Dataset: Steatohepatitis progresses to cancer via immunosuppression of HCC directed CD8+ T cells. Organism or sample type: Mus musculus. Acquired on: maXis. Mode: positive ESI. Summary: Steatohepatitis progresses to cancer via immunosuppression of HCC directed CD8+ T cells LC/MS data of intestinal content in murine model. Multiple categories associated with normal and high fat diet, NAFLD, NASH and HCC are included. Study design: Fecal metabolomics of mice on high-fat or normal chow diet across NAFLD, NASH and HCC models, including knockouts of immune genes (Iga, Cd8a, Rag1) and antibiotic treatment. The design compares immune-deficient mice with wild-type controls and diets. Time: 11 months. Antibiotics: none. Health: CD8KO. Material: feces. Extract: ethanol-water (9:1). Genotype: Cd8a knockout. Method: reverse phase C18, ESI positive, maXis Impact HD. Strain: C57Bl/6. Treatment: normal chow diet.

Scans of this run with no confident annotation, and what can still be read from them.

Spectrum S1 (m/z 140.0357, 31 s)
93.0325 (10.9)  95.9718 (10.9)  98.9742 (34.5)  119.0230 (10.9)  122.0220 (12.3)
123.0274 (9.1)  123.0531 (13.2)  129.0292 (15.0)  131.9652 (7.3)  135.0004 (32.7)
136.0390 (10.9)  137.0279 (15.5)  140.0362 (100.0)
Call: Ion formula probably C6H6NO3+. This scan alone may not settle the call.

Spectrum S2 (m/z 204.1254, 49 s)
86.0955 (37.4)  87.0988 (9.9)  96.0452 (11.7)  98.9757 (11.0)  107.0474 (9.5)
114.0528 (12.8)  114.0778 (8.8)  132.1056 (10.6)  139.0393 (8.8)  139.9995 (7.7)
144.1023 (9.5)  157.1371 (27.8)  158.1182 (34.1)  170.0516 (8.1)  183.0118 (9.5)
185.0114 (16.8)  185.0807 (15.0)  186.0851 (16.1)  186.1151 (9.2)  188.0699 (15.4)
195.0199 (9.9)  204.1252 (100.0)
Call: Ion formula probably C9H18NO4+.

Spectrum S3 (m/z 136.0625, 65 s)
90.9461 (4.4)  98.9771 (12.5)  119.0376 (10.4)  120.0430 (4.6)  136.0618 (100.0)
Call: Ion formula C5H6N5+; adduct and structure open.

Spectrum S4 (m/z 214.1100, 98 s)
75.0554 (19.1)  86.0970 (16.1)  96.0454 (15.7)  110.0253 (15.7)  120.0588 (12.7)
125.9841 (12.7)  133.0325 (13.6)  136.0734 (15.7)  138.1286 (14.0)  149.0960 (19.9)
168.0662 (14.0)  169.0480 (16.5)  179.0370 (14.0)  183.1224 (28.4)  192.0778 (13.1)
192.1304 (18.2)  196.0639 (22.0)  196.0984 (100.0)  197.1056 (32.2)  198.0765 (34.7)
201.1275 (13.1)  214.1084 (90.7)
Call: Neutral losses: H2O to 196.0984. Candidate ion formulas, none certain: C10H16NO4+ 0.54. The first would be C10H15NO4 as [M+H]+. If C10H16NO4+: fragment formulas: 198.0765 C9H12NO4+, 196.0984 C10H14NO3+, 168.0662 C8H10NO3+, 110.0253 C5H4NO2+, 96.0454 C5H6NO+, 86.0970 C5H12N+. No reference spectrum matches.

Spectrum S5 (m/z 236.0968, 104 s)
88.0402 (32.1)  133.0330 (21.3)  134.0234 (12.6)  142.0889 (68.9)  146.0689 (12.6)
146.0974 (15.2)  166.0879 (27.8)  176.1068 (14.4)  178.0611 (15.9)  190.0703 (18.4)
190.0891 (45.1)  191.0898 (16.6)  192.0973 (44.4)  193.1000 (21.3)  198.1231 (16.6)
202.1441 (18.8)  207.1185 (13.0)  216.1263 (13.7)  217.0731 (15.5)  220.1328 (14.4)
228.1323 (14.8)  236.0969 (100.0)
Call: Small ions: 142.0889 C7H12NO2+, 88.0402 C3H6NO2+. No formula scored well. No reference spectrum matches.

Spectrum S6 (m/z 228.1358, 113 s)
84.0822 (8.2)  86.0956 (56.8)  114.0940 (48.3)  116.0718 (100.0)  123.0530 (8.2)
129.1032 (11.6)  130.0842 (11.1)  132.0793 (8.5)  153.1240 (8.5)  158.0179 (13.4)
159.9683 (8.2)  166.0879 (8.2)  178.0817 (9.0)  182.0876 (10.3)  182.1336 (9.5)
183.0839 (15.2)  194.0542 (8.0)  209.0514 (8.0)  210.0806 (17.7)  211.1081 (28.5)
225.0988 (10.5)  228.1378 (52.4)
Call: Ion formula probably C10H18N3O3+. This ion alone may not settle the call.
Peak assignments: m/z 228.1378 C10H18N3O3+ precursor; m/z 211.1081 C10H15N2O3+ loss of NH3; m/z 166.0879 C9H12NO2+ loss of CH6N2O; m/z 129.1032 C6H13N2O+ loss of C4H5NO2; m/z 116.0718 C5H10NO2+; m/z 86.0956 C5H12N+; m/z 84.0822 C5H10N+

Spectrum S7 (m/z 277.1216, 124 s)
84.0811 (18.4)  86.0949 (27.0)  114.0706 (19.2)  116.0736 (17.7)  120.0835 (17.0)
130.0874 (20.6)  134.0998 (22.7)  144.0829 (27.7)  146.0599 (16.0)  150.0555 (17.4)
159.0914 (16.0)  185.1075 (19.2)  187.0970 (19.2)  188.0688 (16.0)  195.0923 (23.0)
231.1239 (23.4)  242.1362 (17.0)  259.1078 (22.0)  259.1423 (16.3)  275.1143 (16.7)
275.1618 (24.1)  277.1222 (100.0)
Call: Ion formula probably C14H17N2O4+. This scan alone may not settle the call.

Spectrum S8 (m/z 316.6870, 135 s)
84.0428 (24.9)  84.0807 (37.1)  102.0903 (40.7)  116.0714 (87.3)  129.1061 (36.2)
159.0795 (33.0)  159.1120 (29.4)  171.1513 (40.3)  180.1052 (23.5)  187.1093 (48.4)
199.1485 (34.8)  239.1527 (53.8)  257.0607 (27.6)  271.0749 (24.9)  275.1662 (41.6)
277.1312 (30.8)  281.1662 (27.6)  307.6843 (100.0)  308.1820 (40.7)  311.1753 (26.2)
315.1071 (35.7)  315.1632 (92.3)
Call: Small ions: 116.0714 C5H10NO2+, 84.0807 C5H10N+. No formula scored well. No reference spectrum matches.

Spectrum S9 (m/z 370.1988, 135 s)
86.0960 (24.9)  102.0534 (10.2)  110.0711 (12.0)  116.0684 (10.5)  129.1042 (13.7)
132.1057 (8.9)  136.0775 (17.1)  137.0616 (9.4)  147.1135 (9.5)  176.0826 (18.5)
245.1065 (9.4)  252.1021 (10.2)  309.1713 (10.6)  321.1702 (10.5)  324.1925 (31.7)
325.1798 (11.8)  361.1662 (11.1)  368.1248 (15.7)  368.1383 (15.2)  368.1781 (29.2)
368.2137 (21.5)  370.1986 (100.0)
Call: Neutral losses: CH3NO to 325.1798, CH2O2 to 324.1925. Small ions: 86.0960 C5H12N+. No formula scored well. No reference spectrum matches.

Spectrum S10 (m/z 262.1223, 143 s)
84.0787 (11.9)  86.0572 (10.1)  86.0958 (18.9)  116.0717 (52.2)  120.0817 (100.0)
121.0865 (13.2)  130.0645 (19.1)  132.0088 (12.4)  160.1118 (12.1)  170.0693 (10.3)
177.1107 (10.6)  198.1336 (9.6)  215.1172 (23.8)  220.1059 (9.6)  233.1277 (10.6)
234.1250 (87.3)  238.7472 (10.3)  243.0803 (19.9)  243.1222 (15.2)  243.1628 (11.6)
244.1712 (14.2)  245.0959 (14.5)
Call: Neutral losses: NH3 to 245.0959. Small ions: 116.0717 C5H10NO2+, 86.0958 C5H12N+. Candidate ion formulas, none certain: C13H16N3O3+ 0.20. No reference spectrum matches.

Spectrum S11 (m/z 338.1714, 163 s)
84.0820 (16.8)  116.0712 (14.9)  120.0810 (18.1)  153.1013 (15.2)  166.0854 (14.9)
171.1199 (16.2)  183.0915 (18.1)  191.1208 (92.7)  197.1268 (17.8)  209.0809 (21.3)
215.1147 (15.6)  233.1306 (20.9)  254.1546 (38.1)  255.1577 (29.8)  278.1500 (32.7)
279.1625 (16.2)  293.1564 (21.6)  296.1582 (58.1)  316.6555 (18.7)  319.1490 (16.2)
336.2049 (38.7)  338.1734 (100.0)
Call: Neutral losses: C2H4O2 to 278.1500. Small ions: 116.0712 C5H10NO2+, 84.0820 C5H10N+. No formula scored well. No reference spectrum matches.

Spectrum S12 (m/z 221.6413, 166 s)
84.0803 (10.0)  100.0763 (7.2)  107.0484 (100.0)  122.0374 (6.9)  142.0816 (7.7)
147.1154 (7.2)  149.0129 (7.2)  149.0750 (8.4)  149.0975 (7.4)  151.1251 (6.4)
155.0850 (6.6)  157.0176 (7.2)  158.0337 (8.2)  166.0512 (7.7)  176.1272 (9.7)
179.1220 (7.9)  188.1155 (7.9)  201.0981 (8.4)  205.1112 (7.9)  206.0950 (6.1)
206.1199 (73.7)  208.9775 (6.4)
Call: No formula scored well. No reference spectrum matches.

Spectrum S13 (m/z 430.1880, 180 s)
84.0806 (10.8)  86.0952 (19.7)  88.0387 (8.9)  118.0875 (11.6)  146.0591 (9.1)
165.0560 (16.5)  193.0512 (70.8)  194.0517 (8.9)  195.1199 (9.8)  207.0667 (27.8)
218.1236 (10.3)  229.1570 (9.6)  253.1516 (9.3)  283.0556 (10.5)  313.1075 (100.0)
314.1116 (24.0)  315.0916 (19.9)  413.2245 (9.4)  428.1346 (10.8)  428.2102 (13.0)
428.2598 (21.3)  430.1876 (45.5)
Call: Small ions: 118.0875 C5H12NO2+, 88.0387 C3H6NO2+, 86.0952 C5H12N+, 84.0806 C5H10N+. No formula scored well. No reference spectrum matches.

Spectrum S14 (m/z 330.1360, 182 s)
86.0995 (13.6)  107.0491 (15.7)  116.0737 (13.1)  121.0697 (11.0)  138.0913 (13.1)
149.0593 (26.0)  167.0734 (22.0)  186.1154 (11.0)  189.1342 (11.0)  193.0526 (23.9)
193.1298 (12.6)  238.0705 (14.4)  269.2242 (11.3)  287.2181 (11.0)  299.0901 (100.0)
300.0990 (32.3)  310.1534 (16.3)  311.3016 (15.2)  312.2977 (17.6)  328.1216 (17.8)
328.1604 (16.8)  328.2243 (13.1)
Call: Candidate ion formulas, none certain: C18H20NO5+ 0.57. The first would be C18H19NO5 as [M+H]+. If C18H20NO5+: main product ions: 299.0901 C17H15O5+, 238.0705 C11H12NO5+, 149.0593 C9H9O2+, 138.0913 C8H12NO+, 107.0491 C7H7O+. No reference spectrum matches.

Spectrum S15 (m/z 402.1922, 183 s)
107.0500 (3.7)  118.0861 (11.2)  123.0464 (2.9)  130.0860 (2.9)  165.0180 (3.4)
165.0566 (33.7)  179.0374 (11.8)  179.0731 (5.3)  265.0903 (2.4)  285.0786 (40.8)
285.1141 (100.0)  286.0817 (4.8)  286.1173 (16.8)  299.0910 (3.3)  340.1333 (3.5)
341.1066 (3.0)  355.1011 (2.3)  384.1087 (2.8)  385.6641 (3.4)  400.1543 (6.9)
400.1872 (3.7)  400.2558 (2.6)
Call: Ion formula probably C22H28NO6+.
Peak assignments: m/z 285.1141 C17H17O4+; m/z 285.0786 C16H13O5+; m/z 179.0731 C10H11O3+; m/z 165.0566 C9H9O3+; m/z 118.0861 C5H12NO2+

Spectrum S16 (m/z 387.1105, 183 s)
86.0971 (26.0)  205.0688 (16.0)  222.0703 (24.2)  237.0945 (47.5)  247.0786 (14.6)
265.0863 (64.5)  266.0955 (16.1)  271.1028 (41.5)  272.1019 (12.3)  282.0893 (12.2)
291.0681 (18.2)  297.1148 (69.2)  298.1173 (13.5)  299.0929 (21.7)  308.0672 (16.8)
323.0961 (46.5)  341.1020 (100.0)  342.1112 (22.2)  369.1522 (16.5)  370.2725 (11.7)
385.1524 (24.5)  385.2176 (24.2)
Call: Neutral losses: CH2O2 + H2O to 323.0961. Small ions: 86.0971 C5H12N+. No formula scored well. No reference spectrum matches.

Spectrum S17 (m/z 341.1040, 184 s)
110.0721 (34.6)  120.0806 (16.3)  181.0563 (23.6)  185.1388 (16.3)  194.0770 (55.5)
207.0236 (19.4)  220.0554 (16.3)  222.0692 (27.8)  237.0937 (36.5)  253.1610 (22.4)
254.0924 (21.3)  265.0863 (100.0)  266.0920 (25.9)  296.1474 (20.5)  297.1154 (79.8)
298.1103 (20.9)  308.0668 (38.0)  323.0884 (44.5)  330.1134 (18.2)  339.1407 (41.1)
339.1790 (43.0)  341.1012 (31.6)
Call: Neutral losses: CO2 to 297.1154. No formula scored well. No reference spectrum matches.

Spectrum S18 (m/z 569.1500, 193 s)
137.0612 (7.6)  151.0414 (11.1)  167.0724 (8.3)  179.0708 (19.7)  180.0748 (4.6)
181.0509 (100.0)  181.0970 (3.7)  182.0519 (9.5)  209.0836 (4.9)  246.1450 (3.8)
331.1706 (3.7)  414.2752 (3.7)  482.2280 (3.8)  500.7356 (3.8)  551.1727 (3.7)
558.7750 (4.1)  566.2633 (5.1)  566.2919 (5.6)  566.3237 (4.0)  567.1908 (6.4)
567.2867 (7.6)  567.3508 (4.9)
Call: Likely formula C25H28O15 ([M+H]+, ion C25H29O15+).
Peak assignments: m/z 209.0836 C11H13O4+; m/z 181.0509 C9H9O4+; m/z 179.0708 C10H11O3+; m/z 167.0724 C9H11O3+; m/z 151.0414 C8H7O3+; m/z 137.0612 C8H9O2+
Ranked candidates for C25H28O15 [M+H]+: Tarenninoside A, COc1cc(C(=O)OCC2OC(OC3OC=C(C(=O)O)C4CC=C(C(=O)O)C34)C(O)C(O)C2O)cc(OC)c1O: 0.10; none of these: 0.90

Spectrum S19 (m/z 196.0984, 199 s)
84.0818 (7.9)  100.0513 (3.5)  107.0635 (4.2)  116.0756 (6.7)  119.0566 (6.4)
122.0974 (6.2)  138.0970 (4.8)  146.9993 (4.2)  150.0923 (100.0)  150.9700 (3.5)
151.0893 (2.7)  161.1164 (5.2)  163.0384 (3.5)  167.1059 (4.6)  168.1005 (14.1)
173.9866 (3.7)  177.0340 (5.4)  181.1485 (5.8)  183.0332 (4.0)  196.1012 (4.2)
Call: Neutral losses: CH2O2 to 150.0923. Candidate ion formulas, none certain: C10H14NO3+ 0.84. The first would be C10H13NO3 as [M+H]+. If C10H14NO3+: fragment formulas: 150.0923 C9H12NO+, 122.0974 C8H12N+, 84.0818 C5H10N+. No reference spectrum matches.

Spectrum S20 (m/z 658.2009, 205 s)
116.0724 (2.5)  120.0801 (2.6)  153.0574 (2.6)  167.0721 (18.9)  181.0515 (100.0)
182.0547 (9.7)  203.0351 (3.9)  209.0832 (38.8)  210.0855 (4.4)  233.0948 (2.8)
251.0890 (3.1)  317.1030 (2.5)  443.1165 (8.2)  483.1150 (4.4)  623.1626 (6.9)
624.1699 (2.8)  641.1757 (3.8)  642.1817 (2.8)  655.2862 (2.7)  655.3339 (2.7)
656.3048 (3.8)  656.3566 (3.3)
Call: Ion formula probably C28H36NO17+.
Peak assignments: m/z 623.1626 C28H31O16+ loss of H2O + NH3; m/z 483.1150 C21H23O13+; m/z 443.1165 C19H23O12+; m/z 209.0832 C11H13O4+; m/z 181.0515 C9H9O4+; m/z 167.0721 C9H11O3+

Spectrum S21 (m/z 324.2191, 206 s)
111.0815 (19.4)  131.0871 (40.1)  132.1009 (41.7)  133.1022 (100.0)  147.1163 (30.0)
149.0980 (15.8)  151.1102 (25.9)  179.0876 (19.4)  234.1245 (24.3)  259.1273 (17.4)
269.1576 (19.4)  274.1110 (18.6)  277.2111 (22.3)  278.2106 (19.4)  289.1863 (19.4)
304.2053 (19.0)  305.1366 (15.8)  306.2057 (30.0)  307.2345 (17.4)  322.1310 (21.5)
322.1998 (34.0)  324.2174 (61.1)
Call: Likely formula C18H29NO4 ([M+H]+, ion C18H30NO4+).

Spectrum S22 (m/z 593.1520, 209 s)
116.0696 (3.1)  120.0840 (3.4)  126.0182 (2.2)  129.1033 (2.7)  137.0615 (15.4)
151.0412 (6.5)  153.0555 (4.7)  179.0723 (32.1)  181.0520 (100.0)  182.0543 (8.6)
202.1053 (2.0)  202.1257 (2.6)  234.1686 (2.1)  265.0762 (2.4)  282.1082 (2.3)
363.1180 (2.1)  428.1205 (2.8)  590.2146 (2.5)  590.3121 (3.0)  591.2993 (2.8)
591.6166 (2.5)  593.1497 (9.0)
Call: Ion formula probably C27H29O15+.
Peak assignments: m/z 593.1497 C27H29O15+ precursor; m/z 181.0520 C9H9O4+; m/z 179.0723 C10H11O3+; m/z 153.0555 C8H9O3+; m/z 151.0412 C8H7O3+; m/z 137.0615 C8H9O2+
